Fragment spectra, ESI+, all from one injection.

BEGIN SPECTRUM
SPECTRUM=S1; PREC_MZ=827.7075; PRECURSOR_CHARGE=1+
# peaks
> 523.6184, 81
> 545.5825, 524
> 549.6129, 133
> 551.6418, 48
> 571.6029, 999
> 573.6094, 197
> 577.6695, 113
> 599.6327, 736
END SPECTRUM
Ion formula C51H96NaO6+; adduct and structure open. This scan alone may not settle the call. Elutes at 4227 s.

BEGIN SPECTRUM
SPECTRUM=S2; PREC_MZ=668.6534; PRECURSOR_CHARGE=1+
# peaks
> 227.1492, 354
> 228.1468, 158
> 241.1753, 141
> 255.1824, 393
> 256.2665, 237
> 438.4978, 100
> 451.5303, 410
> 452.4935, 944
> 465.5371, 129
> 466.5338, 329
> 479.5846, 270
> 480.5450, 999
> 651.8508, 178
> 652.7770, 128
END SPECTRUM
Best ion formula, uncertain: C42H86NO4+. Elutes at 4213 s.

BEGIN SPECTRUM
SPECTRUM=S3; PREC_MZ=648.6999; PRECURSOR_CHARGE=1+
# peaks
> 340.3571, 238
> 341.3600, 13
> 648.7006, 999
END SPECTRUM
[M+H]+ of C44H89NO; a weak lead is N-docosyldocosanamide, CCCCCCCCCCCCCCCCCCCCCCNC(=O)CCCCCCCCCCCCCCCCCCCCC or something close to it. Estimated probability 0.51. Elutes at 4224 s.
Chance of each structure for C44H89NO [M+H]+: N-docosyldocosanamide, CCCCCCCCCCCCCCCCCCCCCCNC(=O)CCCCCCCCCCCCCCCCCCCCC, p=0.51; other, p=0.49
Fragment ions: 648.7006 precursor; 340.3571 C22H46NO+

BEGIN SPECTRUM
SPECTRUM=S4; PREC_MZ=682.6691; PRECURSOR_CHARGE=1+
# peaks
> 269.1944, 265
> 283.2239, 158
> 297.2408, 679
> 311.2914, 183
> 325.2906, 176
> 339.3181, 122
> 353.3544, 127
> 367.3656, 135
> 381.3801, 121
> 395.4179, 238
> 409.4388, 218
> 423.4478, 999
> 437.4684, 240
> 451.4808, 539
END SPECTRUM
Best ion formula, uncertain: C43H88NO4+. Some main peaks are unassigned, so the spectrum may be mixed. Elutes at 4231 s.

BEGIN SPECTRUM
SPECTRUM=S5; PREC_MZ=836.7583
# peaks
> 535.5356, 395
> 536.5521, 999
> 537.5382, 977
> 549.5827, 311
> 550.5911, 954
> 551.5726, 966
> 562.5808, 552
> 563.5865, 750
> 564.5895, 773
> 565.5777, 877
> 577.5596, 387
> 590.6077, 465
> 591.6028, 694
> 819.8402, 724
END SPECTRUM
Best ion formula, uncertain: C52H100NO6+. The selected precursor is its M+2 isotope peak. Elutes at 4205 s.

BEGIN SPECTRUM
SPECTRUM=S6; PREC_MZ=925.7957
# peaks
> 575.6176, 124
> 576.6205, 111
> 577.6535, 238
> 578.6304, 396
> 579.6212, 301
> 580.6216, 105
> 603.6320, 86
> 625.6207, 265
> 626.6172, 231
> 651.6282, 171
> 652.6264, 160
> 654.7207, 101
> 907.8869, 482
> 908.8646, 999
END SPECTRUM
Best ion formula, uncertain: C58H105N2O6+. Another ion of the same compound would help confirm this. Elutes at 4217 s.

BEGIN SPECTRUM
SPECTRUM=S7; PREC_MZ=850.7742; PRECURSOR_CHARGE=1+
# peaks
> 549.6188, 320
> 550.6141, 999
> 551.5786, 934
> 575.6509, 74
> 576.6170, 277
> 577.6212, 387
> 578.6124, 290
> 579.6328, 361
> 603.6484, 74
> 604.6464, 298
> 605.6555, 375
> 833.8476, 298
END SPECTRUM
Best ion formula, uncertain: C53H102NO6+. The selected precursor is its M+2 isotope peak. Elutes at 4223 s.

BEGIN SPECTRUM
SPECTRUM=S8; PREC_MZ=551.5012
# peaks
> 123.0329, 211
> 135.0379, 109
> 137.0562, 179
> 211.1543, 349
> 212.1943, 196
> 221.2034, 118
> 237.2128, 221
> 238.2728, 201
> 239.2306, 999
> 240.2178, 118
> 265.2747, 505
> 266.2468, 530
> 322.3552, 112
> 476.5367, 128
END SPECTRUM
Best ion formula, uncertain: C35H67O4+. This scan alone may not settle the call. Some main peaks are unassigned, so the spectrum may be mixed. Elutes at 4224 s.

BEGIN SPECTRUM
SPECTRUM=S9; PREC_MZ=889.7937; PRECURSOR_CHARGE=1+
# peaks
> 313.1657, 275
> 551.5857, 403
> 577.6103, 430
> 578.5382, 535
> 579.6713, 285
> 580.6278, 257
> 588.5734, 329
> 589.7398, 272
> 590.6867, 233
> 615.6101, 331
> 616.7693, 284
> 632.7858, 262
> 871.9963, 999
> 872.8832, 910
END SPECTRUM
Best ion formula, uncertain: C55H105N2O6+. Another ion of the same compound would help confirm this. Elutes at 4226 s.

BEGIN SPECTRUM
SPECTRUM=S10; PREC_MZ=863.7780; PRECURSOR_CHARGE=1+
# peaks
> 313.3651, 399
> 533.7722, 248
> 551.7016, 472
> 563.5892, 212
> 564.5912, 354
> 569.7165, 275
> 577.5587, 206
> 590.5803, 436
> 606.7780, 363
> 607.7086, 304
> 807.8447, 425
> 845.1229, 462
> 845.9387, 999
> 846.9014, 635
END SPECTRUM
Best ion formula, uncertain: C53H103N2O6+. Another ion of the same compound would help confirm this. Elutes at 4223 s.

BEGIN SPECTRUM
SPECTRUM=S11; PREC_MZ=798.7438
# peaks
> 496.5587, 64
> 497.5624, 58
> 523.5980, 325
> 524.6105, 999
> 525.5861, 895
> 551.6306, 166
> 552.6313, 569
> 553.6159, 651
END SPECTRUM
Best ion formula, uncertain: C49H98NO6+. The selected precursor is its M+2 isotope peak. Elutes at 4223 s.

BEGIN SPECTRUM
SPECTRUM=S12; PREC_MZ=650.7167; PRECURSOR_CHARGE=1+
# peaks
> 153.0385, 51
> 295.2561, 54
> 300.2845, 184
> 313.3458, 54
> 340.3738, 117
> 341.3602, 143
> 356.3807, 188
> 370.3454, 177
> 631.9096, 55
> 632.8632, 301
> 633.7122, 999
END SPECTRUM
Likely inorganic or metal-containing ion. This scan alone may not settle the call. Estimated probability 0.78. Elutes at 4216 s.

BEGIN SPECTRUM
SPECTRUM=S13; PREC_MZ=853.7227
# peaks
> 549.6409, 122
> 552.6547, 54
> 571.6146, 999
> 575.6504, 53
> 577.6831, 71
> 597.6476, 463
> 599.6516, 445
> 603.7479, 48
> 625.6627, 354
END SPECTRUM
Ion C53H98NaO6+, likely [M+Na]+ of C53H98O6; structure open. Likely class: Glycerolipids. This scan alone may not settle the call. Estimated probability 0.90. Elutes at 4227 s.
Fragment ions: 575.6504 C41H83+

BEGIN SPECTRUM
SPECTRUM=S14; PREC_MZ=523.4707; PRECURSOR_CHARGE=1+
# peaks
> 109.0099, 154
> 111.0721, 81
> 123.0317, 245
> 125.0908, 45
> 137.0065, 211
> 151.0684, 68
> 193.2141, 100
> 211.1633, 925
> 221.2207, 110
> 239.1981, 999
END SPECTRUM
Ion formula C33H63O4+; adduct and structure open. This scan alone may not settle the call. Some main peaks are unassigned, so the spectrum may be mixed. Elutes at 4230 s.

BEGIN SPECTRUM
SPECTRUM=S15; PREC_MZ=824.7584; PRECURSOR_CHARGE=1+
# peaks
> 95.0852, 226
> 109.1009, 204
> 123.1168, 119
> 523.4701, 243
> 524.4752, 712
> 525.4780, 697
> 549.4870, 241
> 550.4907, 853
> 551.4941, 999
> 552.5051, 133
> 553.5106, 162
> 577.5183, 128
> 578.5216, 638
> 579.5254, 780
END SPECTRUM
Best ion formula, uncertain: C51H100NO6+. The selected precursor is its M+2 isotope peak. Elutes at 4222 s.

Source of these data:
Organism: Homo sapiens
Acquired on: LTQ Orbitrap Velos
Study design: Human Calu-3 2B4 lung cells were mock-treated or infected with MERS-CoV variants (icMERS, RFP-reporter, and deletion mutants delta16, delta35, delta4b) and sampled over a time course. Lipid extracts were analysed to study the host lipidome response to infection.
Time: 18 hours
Material: Calu-3 2B4 cells
Treatment: mock infection
Method: lipidomics, positive mode
Title: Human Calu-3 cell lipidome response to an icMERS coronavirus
